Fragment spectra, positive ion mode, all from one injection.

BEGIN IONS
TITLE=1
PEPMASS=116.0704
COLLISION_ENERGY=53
70.0655 100 C4H8N+ loss of CH2O2
71.0132 3
88.0396 2
116.0710 13 C5H10NO2+ (precursor)
END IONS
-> Ion C5H10NO2+, likely [M+H]+ of C5H9NO2; structure open. (p = 0.81). RT 16.7 min.
Structure candidates for C5H9NO2 [M+H]+, most likely first: Proline, O=C(O)C1CCCN1: 0.20; other: 0.80

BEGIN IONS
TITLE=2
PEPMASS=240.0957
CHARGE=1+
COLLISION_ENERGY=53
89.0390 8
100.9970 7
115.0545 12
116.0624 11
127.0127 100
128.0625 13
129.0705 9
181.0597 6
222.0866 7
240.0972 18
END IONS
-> The ion is C13H17ClNO+. The selected precursor is its M+2 isotope peak. RT 16.7 min.

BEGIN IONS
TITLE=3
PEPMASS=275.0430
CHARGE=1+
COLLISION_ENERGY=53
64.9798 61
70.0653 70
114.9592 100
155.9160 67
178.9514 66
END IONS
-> Reads as inorganic or metal-containing ion. (p = 0.65). RT 16.6 min.

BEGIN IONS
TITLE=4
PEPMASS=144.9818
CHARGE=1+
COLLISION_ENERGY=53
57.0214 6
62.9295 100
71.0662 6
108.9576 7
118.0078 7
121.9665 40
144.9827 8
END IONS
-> Reads as inorganic or metal-containing ion. (p = 0.65). RT 16.6 min.

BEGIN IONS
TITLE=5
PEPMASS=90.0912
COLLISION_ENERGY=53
57.0578 5
69.0562 3
70.0656 13
72.0811 100 C4H10N+ loss of H2O
90.0916 54 C4H12NO+ (precursor)
END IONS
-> [M+H]+ of C4H11NO; best candidate, uncertain: Dimethylethanolamine, CN(C)CCO. (p = 0.58) The spectrum may be mixed. RT 16.7 min.
Structure candidates for C4H11NO [M+H]+, most likely first: Dimethylethanolamine, CN(C)CCO: 0.58; other: 0.42

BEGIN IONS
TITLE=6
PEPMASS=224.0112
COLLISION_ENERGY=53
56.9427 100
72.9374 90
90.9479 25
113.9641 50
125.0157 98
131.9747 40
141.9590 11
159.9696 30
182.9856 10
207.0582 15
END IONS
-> Not annotated. The spectrum may be mixed. RT 16.6 min.

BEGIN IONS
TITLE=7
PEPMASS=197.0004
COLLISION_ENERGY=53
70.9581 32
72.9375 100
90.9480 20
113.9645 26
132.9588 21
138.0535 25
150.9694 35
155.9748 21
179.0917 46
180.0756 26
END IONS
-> Reads as inorganic or metal-containing ion. (p = 0.80) The spectrum may be mixed. RT 16.6 min.

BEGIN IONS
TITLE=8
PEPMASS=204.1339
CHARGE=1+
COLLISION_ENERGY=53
56.0500 12 C3H6N+ loss of C5H12N2O3
84.0811 100 C5H10N+ loss of C3H8N2O3
141.1027 19 C7H13N2O+ loss of CH5NO2
204.1356 10 C8H18N3O3+ (precursor)
END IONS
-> Ion C8H18N3O3+, likely [M+H]+ of C8H17N3O3; structure open. Class: Carboxylic acids and derivatives. (p = 0.99). RT 16.6 min.
Structure candidates for C8H17N3O3 [M+H]+, most likely first: N(6)-glycyl-lysine, NCC(=O)NCCCCC(N)C(=O)O: 0.16; GK dipeptide, NCCCCC(NC(=O)CN)C(=O)O: 0.09; other: 0.75

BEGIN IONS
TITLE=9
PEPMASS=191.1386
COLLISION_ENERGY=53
55.0548 4
56.0500 18 C3H6N+ loss of C5H13NO3
67.0545 8 C5H7+ loss of C3H12N2O3
84.0811 100 C5H10N+ loss of C3H9NO3
128.1077 2
130.0870 13 C6H12NO2+ (piece *CCCCC(N)C(=O)O)
146.1180 3
189.0495 2
191.1394 12 C8H19N2O3+ (precursor)
END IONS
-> Likely 2-amino-6-(2-hydroxyethylamino)hexanoic acid, NC(CCCCNCCO)C(=O)O (C8H18N2O3, [M+H]+). Class: Carboxylic acids and derivatives. (p = 0.71). RT 16.6 min.
Structure candidates for C8H18N2O3 [M+H]+, most likely first: 2-amino-6-(2-hydroxyethylamino)hexanoic acid, NC(CCCCNCCO)C(=O)O: 0.71; other: 0.29

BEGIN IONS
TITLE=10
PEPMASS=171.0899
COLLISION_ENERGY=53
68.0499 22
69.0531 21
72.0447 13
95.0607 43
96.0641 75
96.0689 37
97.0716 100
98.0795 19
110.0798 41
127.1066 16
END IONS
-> No confident match or formula. The spectrum may be mixed. RT 16.6 min.

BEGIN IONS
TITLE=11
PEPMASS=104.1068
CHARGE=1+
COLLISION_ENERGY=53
58.0656 49 C3H8N+ loss of C2H6O
59.0733 5
60.0812 69 C3H10N+ loss of C2H4O
65.9968 1
85.8687 1
104.1073 100 C5H14NO+ (precursor)
END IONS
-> [M]+ of C5H14NO; best candidate, uncertain: Choline, C[N+](C)(C)CCO. Class: Organonitrogen compounds. (p = 0.58). RT 16.8 min.
Structure candidates for C5H14NO [M]+, most likely first: Choline, C[N+](C)(C)CCO: 0.58; other: 0.42

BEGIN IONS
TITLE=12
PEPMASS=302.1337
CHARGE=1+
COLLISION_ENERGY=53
68.0497 12 C4H6N+
81.0451 7 C4H5N2+
83.0607 10 C4H7N2+
95.0607 57 C5H7N2+
96.0685 100
97.0764 16 C5H9N2+
109.0766 29 C6H9N2+ loss of C6H11NO6
126.1031 14 C6H12N3+ loss of C6H8O6
170.0929 66 C7H12N3O2+ loss of C5H8O4
302.1353 21 C12H20N3O6+ (precursor)
END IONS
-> The ion is C12H20N3O6+. (p = 0.99). RT 16.7 min.
Structure candidates, most likely first: C[n+]1cc(CC(N)C(=O)O)n(C2OC(CO)C(O)C2O)c1 as [M]+: 0.20; Cn1cncc1CC(NC1OC(CO)C(O)C1O)C(=O)O as [M+H]+ (in silico): 0.16; other: 0.64

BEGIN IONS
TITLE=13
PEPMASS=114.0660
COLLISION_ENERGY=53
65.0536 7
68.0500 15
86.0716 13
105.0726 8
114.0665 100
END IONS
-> Ion C4H8N3O+, likely [M+H]+ of C4H7N3O; structure open. RT 16.7 min.

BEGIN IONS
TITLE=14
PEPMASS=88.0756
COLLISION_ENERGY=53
55.9991 1
60.9632 2
70.0655 37 C4H8N+ loss of H2O
71.0131 35
71.0857 2
88.0760 100 C4H10NO+ (precursor)
END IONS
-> Ion C4H10NO+, likely [M+H]+ of C4H9NO; structure open. This scan alone may not settle the call. (p = 0.86). RT 16.7 min.
Structure candidates for C4H9NO [M+H]+, most likely first: 2-(1-Aziridinyl)ethanol, OCCN1CC1: 0.15; pyrrolidin-3-ol, OC1CCNC1: 0.05; Morpholine, C1COCCN1: 0.05; 3-aminobutan-2-one, CC(=O)C(C)N: 0.03; other: 0.72

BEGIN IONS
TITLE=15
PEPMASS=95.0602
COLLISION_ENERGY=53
50.6225 3
54.0344 100 C3H4N+ loss of C2H3N
55.0422 3
58.6380 2
78.3689 3
79.8081 3
95.0607 20 C5H7N2+ (precursor)
END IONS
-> The ion is C5H7N2+. (p = 1.00). RT 16.6 min.

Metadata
Organism: Rattus norvegicus
Mass spectrometer: Thermo Q Exactive Orbitrap
Study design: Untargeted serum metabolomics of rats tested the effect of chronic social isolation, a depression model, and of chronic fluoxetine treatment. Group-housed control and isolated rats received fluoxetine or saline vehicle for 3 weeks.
Material: serum
Treatment: vehicle (saline)
Time: 3 weeks treatment
Health: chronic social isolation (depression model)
Run details: group: Chronic social isolation
Dataset: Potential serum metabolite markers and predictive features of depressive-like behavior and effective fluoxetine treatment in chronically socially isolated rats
